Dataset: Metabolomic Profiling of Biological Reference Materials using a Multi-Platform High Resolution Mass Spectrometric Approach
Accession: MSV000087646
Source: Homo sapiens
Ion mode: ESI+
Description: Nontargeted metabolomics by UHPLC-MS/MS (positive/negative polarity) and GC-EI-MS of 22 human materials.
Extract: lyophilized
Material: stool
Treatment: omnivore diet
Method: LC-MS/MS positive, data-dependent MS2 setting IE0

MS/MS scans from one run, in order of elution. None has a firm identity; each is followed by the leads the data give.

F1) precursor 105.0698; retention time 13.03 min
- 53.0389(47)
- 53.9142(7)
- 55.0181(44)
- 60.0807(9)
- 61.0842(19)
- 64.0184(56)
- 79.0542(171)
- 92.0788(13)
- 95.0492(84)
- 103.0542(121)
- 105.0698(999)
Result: Assigned ions: 79.0542 C6H7+, 53.0389 C4H5+. Ion formula C8H9+; adduct and structure open.

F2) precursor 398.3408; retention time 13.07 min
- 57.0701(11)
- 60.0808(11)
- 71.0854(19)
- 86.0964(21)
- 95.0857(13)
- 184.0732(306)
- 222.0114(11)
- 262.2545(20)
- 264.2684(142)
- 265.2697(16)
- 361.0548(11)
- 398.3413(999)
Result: Fragments with one fitting formula: 86.0964 C5H12N+, 71.0854 C5H11+.

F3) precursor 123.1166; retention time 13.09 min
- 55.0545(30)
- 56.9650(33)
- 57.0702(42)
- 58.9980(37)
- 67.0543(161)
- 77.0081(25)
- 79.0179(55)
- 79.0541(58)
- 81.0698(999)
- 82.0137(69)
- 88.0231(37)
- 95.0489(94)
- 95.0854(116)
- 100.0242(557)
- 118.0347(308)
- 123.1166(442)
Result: Peaks explained: 95.0854 C7H11+, 81.0698 C6H9+, 67.0543 C5H7+. Best ion formula, uncertain: C9H15+.

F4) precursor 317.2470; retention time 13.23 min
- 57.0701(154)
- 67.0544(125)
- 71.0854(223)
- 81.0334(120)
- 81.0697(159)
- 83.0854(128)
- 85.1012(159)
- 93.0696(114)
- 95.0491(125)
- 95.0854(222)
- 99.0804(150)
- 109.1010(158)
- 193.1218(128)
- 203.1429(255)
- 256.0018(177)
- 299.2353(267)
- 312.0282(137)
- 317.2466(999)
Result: Assigned ions: 203.1429 C14H19O+, 109.1010 C8H13+, 95.0854 C7H11+, 85.1012 C6H13+, 81.0697 C6H9+, 71.0854 C5H11+. Ion formula C21H33O2+; adduct and structure open.

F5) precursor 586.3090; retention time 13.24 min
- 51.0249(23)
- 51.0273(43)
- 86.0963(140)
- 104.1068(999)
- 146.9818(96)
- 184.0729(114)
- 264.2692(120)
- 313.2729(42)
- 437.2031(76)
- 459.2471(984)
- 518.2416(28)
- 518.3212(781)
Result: Fragments with one fitting formula: 104.1068 C5H14NO+, 86.0963 C5H12N+. Commonly read as 104.1068 (choline), though other structures fit.

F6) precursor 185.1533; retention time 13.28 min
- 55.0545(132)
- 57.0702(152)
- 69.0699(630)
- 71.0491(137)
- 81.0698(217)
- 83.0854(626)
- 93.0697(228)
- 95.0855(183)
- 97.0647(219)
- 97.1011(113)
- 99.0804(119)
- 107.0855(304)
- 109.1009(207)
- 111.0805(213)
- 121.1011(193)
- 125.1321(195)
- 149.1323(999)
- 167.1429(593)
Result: Assigned ions: 149.1323 C11H17+, 83.0854 C6H11+, 69.0699 C5H9+. [M+H]+ of C11H20O2; probably delta-Undecalactone, CCCCCCC1CCCC(=O)O1 or a near isomer.
Ranked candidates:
31% delta-Undecalactone, CCCCCCC1CCCC(=O)O1 as [M+H]+
6% 11-hydroxyundecanoic acid, O=C(O)CCCCCCCCCCO as [M+H-H2O]+
4% CCCCCCC1(C)CCC(=O)O1 as [M+H]+
59% none of these

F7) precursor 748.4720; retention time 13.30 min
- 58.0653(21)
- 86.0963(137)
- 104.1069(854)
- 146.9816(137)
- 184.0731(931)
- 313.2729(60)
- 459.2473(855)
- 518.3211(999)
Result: Candidate ion formulas, none certain: C36H72NNaO11P+ 0.50. If right, neutral C36H72NO11P, [M+Na]+. Under C36H72NNaO11P+: assigned ions: 518.3211 C24H50NNaO7P+, 459.2473 C21H41NaO7P+, 146.9816 C2H5NaO4P+, 104.1069 C5H14NO+.

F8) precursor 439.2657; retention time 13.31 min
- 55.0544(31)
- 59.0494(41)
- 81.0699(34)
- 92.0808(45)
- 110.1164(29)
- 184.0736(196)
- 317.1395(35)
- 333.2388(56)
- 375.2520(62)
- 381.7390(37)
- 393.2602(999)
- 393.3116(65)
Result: Peaks explained: 393.2602 C21H38NaO5+, 333.2388 C19H34NaO3+, 59.0494 C3H7O+. Likely formula C22H40O7 ([M+Na]+, ion C22H40NaO7+).
Ranked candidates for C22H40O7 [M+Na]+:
16% Agaric Acid, CCCCCCCCCCCCCCCCC(C(=O)O)C(O)(CC(=O)O)C(=O)O
7% CC(=O)OCCCCCCC(O)(CCCCCCOC(C)=O)CCCCOC=O
77% none of these

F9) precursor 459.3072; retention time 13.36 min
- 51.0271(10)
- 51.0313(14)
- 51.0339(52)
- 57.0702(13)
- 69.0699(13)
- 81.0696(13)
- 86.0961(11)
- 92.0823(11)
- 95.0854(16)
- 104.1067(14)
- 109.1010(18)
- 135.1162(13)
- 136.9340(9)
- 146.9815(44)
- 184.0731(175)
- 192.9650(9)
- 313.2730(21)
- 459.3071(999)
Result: Fragments with one fitting formula: 109.1010 C8H13+, 104.1067 C5H14NO+, 95.0854 C7H11+, 69.0699 C5H9+, 57.0702 C4H9+.

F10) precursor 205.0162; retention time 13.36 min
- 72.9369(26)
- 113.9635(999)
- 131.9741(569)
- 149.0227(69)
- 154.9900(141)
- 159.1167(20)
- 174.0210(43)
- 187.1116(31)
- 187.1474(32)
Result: Likely inorganic or metal-containing ion.

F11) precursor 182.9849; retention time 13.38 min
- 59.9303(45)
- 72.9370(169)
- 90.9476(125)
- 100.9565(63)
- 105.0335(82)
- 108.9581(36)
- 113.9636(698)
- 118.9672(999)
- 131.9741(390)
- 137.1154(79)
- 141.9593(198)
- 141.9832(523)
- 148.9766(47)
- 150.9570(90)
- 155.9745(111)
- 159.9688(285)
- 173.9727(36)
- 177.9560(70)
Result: Likely inorganic or metal-containing ion.

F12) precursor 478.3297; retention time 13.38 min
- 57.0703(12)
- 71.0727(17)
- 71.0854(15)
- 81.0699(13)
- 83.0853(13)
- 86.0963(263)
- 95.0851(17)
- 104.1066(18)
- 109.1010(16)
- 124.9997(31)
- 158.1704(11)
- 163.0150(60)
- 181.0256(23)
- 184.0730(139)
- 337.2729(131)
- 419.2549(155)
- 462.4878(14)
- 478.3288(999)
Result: Ion formula C24H49NO6P+; adduct and structure open. Likely class: Glycerophospholipids.

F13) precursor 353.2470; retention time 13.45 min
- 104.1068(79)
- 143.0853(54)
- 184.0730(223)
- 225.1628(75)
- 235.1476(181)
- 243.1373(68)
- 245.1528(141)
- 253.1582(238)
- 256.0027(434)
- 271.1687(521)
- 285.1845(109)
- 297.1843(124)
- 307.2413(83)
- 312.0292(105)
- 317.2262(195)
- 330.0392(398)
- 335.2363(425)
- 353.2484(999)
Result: Losses from the precursor: H2O to 335.2363, 2 H2O to 317.2262, C4H8 to 297.1843, C5H8 to 285.1845. Fragments with one fitting formula: 143.0853 C11H11+, 104.1068 C5H14NO+. Commonly read as 104.1068 (choline), though other structures fit.

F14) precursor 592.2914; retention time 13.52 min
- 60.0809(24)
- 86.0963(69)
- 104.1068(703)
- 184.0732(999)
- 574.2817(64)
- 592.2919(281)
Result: Candidate ion formulas, none certain: C29H47NNaO8S+ 0.14. Fragments with one fitting formula: 104.1068 C5H14NO+, 86.0963 C5H12N+. Commonly read as 104.1068 (choline), though other structures fit.

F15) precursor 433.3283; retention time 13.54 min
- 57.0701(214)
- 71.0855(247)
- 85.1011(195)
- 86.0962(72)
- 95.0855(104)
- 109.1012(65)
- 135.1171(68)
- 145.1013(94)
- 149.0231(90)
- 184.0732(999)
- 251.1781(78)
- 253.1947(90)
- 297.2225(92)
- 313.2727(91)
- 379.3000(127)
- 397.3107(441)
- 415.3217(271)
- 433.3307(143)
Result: Fragments with one fitting formula: 145.1013 C11H13+, 95.0855 C7H11+, 85.1011 C6H13+, 71.0855 C5H11+, 57.0701 C4H9+.

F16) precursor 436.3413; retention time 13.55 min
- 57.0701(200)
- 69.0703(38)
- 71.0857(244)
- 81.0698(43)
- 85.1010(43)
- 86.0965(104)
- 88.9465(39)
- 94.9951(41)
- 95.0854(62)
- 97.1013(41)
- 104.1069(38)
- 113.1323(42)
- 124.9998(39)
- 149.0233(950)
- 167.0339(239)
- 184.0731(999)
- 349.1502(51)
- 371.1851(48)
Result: Fragments with one fitting formula: 95.0854 C7H11+, 86.0965 C5H12N+, 71.0857 C5H11+, 57.0701 C4H9+.

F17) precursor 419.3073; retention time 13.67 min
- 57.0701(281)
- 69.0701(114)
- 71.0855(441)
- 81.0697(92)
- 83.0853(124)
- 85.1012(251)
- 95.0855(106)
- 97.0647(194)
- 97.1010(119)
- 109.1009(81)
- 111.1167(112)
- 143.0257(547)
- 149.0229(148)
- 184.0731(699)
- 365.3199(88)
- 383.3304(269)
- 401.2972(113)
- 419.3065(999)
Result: Losses from the precursor: H2O to 401.2972, HCl to 383.3304. Fragments with one fitting formula: 97.0647 C6H9O+, 85.1012 C6H13+, 83.0853 C6H11+, 71.0855 C5H11+, 57.0701 C4H9+.

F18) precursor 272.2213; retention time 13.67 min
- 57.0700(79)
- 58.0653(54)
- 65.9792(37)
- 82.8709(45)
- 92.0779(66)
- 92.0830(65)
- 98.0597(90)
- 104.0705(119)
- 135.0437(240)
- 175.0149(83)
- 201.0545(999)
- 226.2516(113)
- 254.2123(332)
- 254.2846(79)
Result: Ion formula C15H30NO3+; adduct and structure open. This scan alone may not settle the call.

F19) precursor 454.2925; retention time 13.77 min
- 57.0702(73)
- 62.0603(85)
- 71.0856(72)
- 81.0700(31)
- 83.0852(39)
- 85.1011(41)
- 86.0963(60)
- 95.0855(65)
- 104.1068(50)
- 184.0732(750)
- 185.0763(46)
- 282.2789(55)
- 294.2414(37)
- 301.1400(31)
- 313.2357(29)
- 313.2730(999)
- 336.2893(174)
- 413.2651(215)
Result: Ion formula C21H45NO7P+; adduct and structure open. Likely class: Glycerophospholipids. This scan alone may not settle the call.

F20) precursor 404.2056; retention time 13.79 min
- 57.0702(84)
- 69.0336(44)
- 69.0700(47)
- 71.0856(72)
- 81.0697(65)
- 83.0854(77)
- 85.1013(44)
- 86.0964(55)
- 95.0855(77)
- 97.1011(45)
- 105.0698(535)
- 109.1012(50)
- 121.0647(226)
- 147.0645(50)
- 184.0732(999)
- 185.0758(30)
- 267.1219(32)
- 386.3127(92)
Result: Candidate ion formulas, none certain: C22H30NO6+ 0.78. Under C22H30NO6+: fragments: 121.0647 C8H9O+, 105.0698 C8H9+.

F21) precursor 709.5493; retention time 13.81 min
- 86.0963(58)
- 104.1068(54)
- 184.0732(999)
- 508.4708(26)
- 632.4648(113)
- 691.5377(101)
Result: Tentatively the lipid PC 29:0 (C37H74NO8P, [M+NH4]+).

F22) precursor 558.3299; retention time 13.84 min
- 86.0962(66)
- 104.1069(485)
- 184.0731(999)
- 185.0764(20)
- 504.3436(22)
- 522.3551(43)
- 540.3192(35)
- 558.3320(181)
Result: Fragment formulas: 522.3551 C26H53NO7P+, 104.1069 C5H14NO+, 86.0962 C5H12N+. Best ion formula, uncertain: C26H54ClNO7P+.

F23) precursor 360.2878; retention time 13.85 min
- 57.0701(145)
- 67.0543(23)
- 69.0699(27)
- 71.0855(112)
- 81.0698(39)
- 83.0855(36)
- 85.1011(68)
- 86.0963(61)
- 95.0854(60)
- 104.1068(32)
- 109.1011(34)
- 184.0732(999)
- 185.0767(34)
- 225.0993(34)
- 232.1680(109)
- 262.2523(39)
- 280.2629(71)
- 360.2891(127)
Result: Fragments with one fitting formula: 95.0854 C7H11+, 86.0963 C5H12N+, 85.1011 C6H13+, 71.0855 C5H11+, 57.0701 C4H9+.

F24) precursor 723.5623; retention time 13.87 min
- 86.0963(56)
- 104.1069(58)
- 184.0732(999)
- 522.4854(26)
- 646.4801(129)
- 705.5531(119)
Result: Fragments: 705.5531 C38H78N2O7P+, 646.4801 C35H69NO7P+, 184.0732 C5H15NO4P+, 104.1069 C5H14NO+, 86.0963 C5H12N+. Best ion formula, uncertain: C38H80N2O8P+.

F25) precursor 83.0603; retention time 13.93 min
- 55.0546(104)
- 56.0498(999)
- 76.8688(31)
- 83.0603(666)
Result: Likely formula C4H6N2 ([M+H]+, ion C4H7N2+). Likely class: Azoles. This scan alone may not settle the call.
Ranked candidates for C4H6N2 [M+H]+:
35% Fomepizole, Cc1cn[nH]c1
7% 1-Methylimidazole, Cn1ccnc1
6% 4-methylimidazole, Cc1cnc[nH]1
52% none of these
